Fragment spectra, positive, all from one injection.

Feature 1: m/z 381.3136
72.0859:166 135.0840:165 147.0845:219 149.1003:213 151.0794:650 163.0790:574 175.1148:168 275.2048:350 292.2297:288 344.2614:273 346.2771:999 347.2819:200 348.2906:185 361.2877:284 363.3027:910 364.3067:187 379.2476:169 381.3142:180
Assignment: Best ion formula, uncertain: C22H41N2O3+. This scan alone may not settle the call. Much of the strong signal is not assigned to this ion. Retention time: 5.3 min.

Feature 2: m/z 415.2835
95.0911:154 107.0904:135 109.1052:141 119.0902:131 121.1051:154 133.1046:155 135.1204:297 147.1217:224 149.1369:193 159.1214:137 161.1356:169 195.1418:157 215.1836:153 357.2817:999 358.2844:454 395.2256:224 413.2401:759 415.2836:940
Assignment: The ion is C24H40NaO4+. This scan alone may not settle the call. Much of the strong signal is not assigned to this ion. Retention time: 6.2 min.

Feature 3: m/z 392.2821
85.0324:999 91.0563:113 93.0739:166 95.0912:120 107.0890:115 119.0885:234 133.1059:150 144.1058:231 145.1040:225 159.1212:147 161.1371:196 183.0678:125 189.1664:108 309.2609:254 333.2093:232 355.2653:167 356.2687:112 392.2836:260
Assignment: Best ion formula, uncertain: C23H38NO4+. Much of the strong signal is not assigned to this ion. Retention time: 6.0 min.

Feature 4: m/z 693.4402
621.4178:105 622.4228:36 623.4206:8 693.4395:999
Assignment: C33H66NaO13+; most likely C33H66O13 as [M+Na]+. No structure assigned. This ion alone may not settle the call. Estimated probability 0.84. Retention time: 6.1 min.
Annotated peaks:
m/z 693.4395 C33H66NaO13+ precursor
m/z 621.4178 C30H62NaO11+ loss of C3H4O2

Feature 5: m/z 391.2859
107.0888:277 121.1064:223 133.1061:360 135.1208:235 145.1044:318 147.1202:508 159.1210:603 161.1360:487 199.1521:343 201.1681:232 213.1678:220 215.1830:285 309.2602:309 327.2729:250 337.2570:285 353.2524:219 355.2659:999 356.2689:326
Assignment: The ion is C24H39O4+. This scan alone may not settle the call. Much of the strong signal is not assigned to this ion. Retention time: 5.7 min.

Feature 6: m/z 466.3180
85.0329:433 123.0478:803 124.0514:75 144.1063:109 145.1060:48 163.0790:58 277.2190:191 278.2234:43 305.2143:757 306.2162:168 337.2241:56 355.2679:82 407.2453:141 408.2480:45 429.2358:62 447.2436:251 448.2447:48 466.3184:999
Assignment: The ion is C26H44NO6+. Retention time: 5.3 min.

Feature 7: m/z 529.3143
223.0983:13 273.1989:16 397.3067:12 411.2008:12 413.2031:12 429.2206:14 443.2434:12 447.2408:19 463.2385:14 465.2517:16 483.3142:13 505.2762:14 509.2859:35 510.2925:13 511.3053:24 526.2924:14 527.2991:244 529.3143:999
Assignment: Best ion formula, uncertain: C29H46NaO7+. This scan alone may not settle the call. Retention time: 5.6 min.

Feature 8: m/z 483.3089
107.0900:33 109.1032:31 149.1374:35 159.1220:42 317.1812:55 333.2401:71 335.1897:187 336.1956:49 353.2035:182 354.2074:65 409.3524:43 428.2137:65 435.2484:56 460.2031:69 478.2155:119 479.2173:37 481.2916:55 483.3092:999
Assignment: No annotation. Retention time: 6.0 min.

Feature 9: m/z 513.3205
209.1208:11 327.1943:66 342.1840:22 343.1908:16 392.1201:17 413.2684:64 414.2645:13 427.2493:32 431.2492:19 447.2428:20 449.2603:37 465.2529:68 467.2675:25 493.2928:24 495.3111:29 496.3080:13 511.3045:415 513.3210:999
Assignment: Best ion formula, uncertain: C29H46NaO6+. This scan alone may not settle the call. Retention time: 5.7 min.

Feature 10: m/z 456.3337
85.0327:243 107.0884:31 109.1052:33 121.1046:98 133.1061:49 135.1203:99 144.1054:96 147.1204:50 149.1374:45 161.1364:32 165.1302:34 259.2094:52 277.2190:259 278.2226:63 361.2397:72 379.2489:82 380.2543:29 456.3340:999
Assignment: Best ion formula, uncertain: C25H46NO6+. This scan alone may not settle the call. Retention time: 5.6 min.

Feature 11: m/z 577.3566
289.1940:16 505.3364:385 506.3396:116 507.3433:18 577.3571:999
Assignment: C27H54NaO11+; most likely C27H54O11 as [M+Na]+. No structure assigned. This ion alone may not settle the call. Estimated probability 0.79. Retention time: 5.4 min.

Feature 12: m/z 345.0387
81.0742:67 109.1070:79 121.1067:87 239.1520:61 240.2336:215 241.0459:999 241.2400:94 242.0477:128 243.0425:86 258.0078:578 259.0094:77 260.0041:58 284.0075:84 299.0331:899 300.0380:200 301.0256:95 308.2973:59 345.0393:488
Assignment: C16H13N2O3S2+; most likely C16H12N2O3S2 as [M+H]+. No structure assigned. Estimated probability 0.80. Retention time: 5.3 min.
Annotated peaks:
m/z 345.0393 C16H13N2O3S2+ precursor
m/z 299.0331 C15H11N2OS2+ loss of CH2O2
m/z 258.0078 C13H8NOS2+ loss of C3H5NO2
Candidates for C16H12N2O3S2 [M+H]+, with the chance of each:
0.09 COc1ccc2c(ccc3nc(C4=NC(C(=O)O)CS4)sc32)c1 (in silico)
0.03 O=C(O)C1CSC(C2=NC3=CC(C=c4cc(O)ccc4=C3)S2)=N1
0.88 none of these

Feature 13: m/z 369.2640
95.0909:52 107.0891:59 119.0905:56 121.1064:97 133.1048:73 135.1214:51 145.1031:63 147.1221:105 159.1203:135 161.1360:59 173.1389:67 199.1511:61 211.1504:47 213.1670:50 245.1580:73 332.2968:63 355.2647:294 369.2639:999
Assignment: Best ion formula, uncertain: C21H37O5+. This ion alone may not settle the call. Retention time: 5.5 min.

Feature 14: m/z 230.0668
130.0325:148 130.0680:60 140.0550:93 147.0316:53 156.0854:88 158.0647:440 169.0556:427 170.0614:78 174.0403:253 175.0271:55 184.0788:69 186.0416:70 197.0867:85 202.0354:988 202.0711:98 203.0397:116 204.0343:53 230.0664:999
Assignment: Best ion formula, uncertain: C13H12NOS+. This scan alone may not settle the call. Retention time: 5.6 min.

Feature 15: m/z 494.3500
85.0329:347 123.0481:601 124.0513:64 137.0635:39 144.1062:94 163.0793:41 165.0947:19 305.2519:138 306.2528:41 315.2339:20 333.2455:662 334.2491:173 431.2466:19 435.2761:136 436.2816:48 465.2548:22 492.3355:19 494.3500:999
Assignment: Best ion formula, uncertain: C28H48NO6+. This scan alone may not settle the call. Retention time: 5.7 min.

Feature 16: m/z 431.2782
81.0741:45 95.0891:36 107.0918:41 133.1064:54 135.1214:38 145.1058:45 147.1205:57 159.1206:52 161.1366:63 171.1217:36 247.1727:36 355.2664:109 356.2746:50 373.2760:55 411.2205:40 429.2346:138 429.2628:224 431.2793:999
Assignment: Best ion formula, uncertain: C24H40NaO5+. Retention time: 5.3 min.

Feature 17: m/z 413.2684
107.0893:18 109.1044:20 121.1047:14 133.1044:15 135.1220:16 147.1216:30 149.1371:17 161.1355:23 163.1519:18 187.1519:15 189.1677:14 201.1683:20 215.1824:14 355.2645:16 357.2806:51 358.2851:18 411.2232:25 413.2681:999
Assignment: C24H38NaO4+; most likely C24H38O4 as [M+Na]+. No structure assigned. Retention time: 5.8 min.

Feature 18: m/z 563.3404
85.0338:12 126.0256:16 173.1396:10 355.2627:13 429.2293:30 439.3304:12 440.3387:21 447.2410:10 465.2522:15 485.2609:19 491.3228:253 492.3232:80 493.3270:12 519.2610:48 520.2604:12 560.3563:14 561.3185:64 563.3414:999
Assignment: Best ion formula, uncertain: C27H51N2O8S+. This scan alone may not settle the call. Retention time: 5.2 min.

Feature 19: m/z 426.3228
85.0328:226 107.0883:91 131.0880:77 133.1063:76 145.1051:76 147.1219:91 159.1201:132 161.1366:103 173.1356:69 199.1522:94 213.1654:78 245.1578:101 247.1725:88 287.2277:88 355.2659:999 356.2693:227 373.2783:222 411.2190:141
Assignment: Likely cholic acid, CC(CCC(=O)O)C1CCC2C3C(O)CC4CC(O)CCC4(C)C3CC(O)C12C or a close isomer (C24H40O5, [M+NH4]+). This scan alone may not settle the call. Estimated probability 0.72. Retention time: 5.5 min.
Annotated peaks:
m/z 373.2783 C24H37O3+ loss of 2 H2O + NH3
m/z 355.2659 C24H35O2+ loss of H9NO3
m/z 213.1654 C16H21+
Candidates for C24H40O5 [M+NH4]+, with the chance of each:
0.10 cholic acid, CC(CCC(=O)O)C1CCC2C3C(O)CC4CC(O)CCC4(C)C3CC(O)C12C
0.05 1,3,12-Trihydroxycholan-24-oic acid, CC(CCC(=O)O)C1CCC2C3CCC4CC(O)CC(O)C4(C)C3CC(O)C12C
0.03 CC(CCC(=O)O)C1CC(O)C2C3CCC4CC(O)CCC4(C)C3C(O)CC12C
0.82 none of these

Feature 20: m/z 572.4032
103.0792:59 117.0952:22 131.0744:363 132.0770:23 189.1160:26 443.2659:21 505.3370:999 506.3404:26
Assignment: The ion is C27H58NO11+. This scan alone may not settle the call. Estimated probability 0.98. Retention time: 5.5 min.
Annotated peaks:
m/z 505.3370 C26H49O9+ loss of CH9NO2

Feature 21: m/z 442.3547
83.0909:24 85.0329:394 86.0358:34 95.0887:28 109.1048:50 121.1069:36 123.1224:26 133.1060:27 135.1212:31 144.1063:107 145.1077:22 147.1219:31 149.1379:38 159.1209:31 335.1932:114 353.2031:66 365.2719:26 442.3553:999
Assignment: Best ion formula, uncertain: C25H48NO5+. Retention time: 5.7 min.

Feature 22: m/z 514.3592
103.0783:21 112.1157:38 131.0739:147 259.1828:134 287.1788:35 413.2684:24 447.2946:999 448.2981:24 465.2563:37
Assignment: C24H52NO10+; most likely C24H48O10 as [M+NH4]+. No structure assigned. This scan alone may not settle the call. Estimated probability 0.71. Retention time: 5.2 min.
Annotated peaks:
m/z 447.2946 C23H43O8+ loss of CH9NO2
Candidates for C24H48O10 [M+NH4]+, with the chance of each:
0.12 CC(O)COC(C)COC(C)COC(C)COC(C)COC(C)COC(C)COC(C)C(=O)O (in silico)
0.88 none of these

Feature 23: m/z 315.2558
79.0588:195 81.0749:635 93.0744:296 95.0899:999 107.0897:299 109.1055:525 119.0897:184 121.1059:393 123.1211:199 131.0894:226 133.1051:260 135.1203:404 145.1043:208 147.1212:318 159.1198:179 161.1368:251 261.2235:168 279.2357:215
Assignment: C18H35O4+; most likely C18H34O4 as [M+H]+. No structure assigned. Much of the strong signal is not assigned to this ion. Retention time: 5.7 min.

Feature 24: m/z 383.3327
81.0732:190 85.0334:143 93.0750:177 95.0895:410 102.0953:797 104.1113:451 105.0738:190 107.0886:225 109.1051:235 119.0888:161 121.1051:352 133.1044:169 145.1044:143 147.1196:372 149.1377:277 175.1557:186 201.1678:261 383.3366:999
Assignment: Best ion formula, uncertain: C27H43O+. Much of the strong signal is not assigned to this ion. Retention time: 5.9 min.

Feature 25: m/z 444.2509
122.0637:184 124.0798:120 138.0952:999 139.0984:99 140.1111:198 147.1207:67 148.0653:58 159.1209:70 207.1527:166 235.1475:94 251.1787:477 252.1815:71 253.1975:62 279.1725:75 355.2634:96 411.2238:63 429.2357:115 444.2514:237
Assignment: Best ion formula, uncertain: C19H34N5O7+. This spectrum alone may not be enough to confirm it. Much of the strong signal is not assigned to this ion. Retention time: 5.2 min.

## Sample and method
Organism or sample type: Mus musculus
Acquired on: impact
Preparation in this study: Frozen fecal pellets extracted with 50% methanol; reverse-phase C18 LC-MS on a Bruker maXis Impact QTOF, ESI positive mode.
Sample: extract: 50% methanol; time: day 10 post-infection; method: LC-MS C18 positive ESI, maXis Impact; material: feces; latitude and longitude as deposited: 32.84 N, 117.26 W; health: Chagas disease (infected); infection phase: post; treatment: Trypanosoma cruzi infection (CL+Luc)
